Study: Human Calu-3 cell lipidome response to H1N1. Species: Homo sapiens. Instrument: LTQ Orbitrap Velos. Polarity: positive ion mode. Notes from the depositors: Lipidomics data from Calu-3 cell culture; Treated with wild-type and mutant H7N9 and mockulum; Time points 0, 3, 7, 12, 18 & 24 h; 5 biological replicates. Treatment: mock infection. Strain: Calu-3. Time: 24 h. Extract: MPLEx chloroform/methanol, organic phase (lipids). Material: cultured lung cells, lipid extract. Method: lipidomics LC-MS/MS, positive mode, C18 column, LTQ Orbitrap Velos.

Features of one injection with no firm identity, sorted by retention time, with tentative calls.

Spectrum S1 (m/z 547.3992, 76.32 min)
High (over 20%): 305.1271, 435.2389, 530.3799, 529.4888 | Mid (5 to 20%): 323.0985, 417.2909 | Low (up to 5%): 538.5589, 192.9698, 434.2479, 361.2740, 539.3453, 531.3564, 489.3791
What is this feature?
Composition C33H55O6+; not identified further. This scan alone may not settle the call. Some main peaks are unassigned, so the spectrum may be mixed.

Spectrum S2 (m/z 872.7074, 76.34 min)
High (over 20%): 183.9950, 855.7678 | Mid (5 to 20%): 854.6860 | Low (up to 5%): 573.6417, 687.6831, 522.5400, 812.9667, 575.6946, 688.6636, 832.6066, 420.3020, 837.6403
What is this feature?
A weak lead: PC 42:1, C50H98NO8P, [M+H]+. This scan alone may not settle the call.

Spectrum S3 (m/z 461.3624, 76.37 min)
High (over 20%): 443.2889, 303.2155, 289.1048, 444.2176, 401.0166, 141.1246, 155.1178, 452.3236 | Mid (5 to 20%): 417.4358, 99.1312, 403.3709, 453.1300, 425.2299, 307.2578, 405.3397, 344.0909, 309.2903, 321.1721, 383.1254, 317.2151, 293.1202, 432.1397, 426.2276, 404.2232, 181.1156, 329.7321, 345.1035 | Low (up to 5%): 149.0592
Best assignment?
Tentative composition C29H49O4+. This scan alone may not settle the call. Some main peaks are unassigned, so the spectrum may be mixed.

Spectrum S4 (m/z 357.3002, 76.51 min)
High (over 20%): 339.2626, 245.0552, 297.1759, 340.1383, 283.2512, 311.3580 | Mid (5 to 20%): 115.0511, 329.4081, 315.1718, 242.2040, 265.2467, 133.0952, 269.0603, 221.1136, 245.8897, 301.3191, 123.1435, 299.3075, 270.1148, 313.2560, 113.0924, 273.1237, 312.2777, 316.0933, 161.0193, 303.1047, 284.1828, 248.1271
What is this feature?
Composition C21H41O4+; not identified further. This scan alone may not settle the call. Some main peaks are unassigned, so the spectrum may be mixed.

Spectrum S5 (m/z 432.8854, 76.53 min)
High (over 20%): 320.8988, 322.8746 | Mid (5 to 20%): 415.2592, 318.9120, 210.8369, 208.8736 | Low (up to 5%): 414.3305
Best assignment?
Reads as inorganic or metal-containing ion. This scan alone may not settle the call.

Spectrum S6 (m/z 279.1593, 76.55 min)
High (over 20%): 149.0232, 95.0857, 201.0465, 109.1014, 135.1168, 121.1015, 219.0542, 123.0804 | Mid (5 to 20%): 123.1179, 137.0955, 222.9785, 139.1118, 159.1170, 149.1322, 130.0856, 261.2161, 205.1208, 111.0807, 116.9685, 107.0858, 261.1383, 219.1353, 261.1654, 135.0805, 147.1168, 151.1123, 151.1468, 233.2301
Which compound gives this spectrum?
Peaks explained: 149.0232 C8H5O3+, 135.1168 C10H15+, 123.0804 C8H11O+, 121.1015 C9H13+, 109.1014 C8H13+, 95.0857 C7H11+. Likely formula C16H22O4 ([M+H]+, ion C16H23O4+).
Ranked candidates for C16H22O4 [M+H]+: Dibutyl phthalate, CCCCOC(=O)c1ccccc1C(=O)OCCCC 0.30 | Diisobutyl phthalate, CC(C)COC(=O)c1ccccc1C(=O)OCC(C)C 0.07 | none of these 0.63

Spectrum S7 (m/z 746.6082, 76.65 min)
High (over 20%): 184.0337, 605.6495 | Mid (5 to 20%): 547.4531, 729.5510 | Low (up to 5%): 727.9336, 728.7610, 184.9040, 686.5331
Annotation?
Tentative composition C42H85NO7P+. This scan alone may not settle the call. Some main peaks are unassigned, so the spectrum may be mixed.

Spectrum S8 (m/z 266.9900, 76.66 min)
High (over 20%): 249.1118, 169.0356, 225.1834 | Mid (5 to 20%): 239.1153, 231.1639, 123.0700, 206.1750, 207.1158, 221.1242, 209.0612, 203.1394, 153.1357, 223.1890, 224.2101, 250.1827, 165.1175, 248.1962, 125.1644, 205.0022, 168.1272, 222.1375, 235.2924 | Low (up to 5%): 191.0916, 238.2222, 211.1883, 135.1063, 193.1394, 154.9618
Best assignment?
Reads as inorganic or metal-containing ion. This scan alone may not settle the call.

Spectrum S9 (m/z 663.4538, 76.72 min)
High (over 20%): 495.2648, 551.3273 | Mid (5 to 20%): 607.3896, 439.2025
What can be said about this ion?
Precursor loses C4H8 to 607.3896. Likely Tris(2,4-di-tert-butylphenyl)phosphate, CC(C)(C)c1ccc(OP(=O)(Oc2ccc(C(C)(C)C)cc2C(C)(C)C)Oc2ccc(C(C)(C)C)cc2C(C)(C)C)c(C(C)(C)C)c1 (C42H63O4P, [M+H]+).
Ranked candidates for C42H63O4P [M+H]+: Tris(2,4-di-tert-butylphenyl)phosphate, CC(C)(C)c1ccc(OP(=O)(Oc2ccc(C(C)(C)C)cc2C(C)(C)C)Oc2ccc(C(C)(C)C)cc2C(C)(C)C)c(C(C)(C)C)c1 0.80 | tris(3,5-ditert-butylphenyl) phosphate, CC(C)(C)c1cc(OP(=O)(Oc2cc(C(C)(C)C)cc(C(C)(C)C)c2)Oc2cc(C(C)(C)C)cc(C(C)(C)C)c2)cc(C(C)(C)C)c1 0.04 | none of these 0.16

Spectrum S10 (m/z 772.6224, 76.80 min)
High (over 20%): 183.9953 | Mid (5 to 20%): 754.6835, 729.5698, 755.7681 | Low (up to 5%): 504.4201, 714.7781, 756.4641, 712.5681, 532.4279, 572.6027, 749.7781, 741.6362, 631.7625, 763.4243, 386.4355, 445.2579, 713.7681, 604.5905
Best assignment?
Tentative composition C44H87NO7P+.

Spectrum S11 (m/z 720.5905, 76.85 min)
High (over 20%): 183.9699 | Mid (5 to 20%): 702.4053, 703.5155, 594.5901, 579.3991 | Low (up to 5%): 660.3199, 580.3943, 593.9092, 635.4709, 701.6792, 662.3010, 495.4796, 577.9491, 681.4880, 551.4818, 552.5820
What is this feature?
Tentative composition C40H83NO7P+. Some main peaks are unassigned, so the spectrum may be mixed.

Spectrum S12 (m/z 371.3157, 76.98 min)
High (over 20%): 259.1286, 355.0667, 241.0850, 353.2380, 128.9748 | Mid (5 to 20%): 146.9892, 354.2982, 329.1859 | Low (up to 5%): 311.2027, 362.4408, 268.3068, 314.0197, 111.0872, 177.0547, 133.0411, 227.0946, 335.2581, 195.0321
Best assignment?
Composition C22H43O4+; not identified further. This scan alone may not settle the call. Some main peaks are unassigned, so the spectrum may be mixed.

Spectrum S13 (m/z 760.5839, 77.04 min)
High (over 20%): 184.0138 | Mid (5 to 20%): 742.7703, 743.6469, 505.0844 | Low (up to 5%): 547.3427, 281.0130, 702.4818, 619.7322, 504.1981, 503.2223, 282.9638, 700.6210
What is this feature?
Tentative composition C42H83NO8P+.

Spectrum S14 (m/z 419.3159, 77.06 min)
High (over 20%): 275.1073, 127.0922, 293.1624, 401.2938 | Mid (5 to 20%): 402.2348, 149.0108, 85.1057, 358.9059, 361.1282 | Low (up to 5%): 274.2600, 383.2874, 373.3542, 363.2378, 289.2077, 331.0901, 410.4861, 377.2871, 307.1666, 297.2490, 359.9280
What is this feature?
Composition C26H43O4+; not identified further. This scan alone may not settle the call. Some main peaks are unassigned, so the spectrum may be mixed.

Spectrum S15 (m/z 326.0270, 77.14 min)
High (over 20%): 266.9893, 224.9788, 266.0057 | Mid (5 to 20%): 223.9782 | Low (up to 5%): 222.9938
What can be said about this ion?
Reads as inorganic or metal-containing ion. This scan alone may not settle the call.

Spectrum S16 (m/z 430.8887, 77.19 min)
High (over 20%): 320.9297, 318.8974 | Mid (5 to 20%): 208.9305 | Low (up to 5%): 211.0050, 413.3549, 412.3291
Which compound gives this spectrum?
Reads as inorganic or metal-containing ion. This scan alone may not settle the call.

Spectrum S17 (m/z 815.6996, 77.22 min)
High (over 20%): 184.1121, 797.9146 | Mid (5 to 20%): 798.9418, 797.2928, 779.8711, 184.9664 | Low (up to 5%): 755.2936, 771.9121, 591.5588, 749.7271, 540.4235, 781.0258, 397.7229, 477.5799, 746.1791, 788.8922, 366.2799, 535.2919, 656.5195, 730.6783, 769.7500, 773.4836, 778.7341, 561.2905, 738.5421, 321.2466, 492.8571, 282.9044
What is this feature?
Tentative composition C47H96N2O6P+.

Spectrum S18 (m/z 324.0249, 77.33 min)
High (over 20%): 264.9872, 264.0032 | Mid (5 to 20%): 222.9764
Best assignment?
Precursor loses C2H4O2 to 264.0032. Formula candidates: C8H16KNO8P+ (100% of fragment height).

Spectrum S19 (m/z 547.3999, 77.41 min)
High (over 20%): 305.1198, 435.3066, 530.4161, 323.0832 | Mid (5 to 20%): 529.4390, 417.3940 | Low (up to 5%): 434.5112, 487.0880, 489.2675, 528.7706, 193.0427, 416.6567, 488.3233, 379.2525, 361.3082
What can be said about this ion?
Composition C33H55O6+; not identified further. This scan alone may not settle the call. Some main peaks are unassigned, so the spectrum may be mixed.
